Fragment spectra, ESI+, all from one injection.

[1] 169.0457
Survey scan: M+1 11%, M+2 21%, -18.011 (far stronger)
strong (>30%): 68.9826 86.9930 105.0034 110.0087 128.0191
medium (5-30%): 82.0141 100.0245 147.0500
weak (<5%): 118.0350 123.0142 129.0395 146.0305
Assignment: Likely magnesium adduct ion: MgC5H9N2O3+. Retention time: 456 s. Energy setting: 40.

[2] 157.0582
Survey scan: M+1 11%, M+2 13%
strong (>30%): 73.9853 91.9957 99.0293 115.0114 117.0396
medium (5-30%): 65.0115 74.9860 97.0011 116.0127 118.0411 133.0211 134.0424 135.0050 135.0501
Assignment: Likely magnesium adduct ion: MgC5H11NO3+. Retention time: 457 s. Energy setting: 40.

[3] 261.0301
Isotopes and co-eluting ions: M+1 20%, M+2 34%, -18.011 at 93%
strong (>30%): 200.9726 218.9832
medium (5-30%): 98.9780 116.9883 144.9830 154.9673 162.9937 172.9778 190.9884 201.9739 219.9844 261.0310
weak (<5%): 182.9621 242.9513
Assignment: Reads as inorganic or metal-containing ion. Retention time: 457 s. Energy setting: 40.

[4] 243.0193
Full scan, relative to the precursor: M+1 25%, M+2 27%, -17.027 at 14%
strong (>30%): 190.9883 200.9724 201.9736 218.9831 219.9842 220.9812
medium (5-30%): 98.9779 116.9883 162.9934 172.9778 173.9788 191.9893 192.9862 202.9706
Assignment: Reads as inorganic or metal-containing ion. Retention time: 457 s. Energy setting: 40.

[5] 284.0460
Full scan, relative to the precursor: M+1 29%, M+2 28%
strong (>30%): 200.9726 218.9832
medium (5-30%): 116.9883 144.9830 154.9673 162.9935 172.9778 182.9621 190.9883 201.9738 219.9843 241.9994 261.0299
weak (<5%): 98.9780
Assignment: Reads as inorganic or metal-containing ion. Retention time: 457 s. Energy setting: 40.

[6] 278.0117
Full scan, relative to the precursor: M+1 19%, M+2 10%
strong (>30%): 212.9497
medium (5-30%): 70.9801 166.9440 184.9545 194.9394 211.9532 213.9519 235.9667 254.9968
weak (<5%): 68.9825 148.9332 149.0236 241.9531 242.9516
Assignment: Reads as inorganic or metal-containing ion. Retention time: 457 s. Energy setting: 40.

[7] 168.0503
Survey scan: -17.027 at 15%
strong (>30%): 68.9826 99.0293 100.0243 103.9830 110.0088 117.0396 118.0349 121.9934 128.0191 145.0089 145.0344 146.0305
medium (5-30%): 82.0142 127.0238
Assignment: Likely magnesium adduct ion: MgC6H10NO3+. Retention time: 457 s. Energy setting: 40.

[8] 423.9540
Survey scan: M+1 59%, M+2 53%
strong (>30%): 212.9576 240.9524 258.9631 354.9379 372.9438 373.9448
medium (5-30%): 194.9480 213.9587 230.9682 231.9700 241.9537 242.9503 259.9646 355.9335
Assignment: Reads as inorganic or metal-containing ion. Retention time: 457 s. Energy setting: 40.

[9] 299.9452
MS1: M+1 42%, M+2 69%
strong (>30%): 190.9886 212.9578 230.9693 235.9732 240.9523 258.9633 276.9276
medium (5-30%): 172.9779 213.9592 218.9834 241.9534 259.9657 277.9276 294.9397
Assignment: Reads as inorganic or metal-containing ion. Retention time: 457 s. Energy setting: 40.

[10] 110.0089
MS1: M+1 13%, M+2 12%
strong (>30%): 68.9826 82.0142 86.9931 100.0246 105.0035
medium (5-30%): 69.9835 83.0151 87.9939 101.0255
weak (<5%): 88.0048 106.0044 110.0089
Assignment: Likely magnesium adduct ion: MgC3H4NO2+. Retention time: 458 s. Energy setting: 40.

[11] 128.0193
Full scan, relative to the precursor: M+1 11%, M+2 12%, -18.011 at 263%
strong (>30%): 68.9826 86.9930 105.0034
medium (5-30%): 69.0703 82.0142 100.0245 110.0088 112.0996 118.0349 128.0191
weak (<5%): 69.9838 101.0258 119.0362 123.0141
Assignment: Likely magnesium adduct ion: MgC3H6NO3+. Retention time: 458 s. Energy setting: 40.

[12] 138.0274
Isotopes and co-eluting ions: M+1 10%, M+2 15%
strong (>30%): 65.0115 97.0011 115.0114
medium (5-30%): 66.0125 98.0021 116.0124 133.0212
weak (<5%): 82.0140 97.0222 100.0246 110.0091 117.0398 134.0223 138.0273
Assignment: Likely magnesium adduct ion: MgC4H6N2O2+. Retention time: 458 s. Energy setting: 40.

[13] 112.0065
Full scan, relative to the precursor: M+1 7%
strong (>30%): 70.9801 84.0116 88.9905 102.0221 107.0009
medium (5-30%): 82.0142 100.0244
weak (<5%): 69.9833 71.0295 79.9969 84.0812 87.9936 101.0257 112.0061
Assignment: Likely calcium adduct ion: CaC3H6NO+. Retention time: 458 s. Energy setting: 40.

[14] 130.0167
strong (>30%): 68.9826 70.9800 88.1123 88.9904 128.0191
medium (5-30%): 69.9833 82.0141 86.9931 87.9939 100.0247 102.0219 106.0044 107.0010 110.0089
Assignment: No annotation. The spectrum may be mixed. Retention time: 458 s. Energy setting: 40.

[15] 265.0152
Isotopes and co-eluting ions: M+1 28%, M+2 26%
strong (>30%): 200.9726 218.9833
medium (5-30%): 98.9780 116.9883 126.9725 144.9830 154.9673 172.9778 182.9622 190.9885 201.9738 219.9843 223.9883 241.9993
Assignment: Reads as inorganic or metal-containing ion. A better scan would help confirm this. Retention time: 458 s. Energy setting: 40.

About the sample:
Organism: Homo sapiens
Acquired on: Thermo Orbitrap Exploris 120
Sample: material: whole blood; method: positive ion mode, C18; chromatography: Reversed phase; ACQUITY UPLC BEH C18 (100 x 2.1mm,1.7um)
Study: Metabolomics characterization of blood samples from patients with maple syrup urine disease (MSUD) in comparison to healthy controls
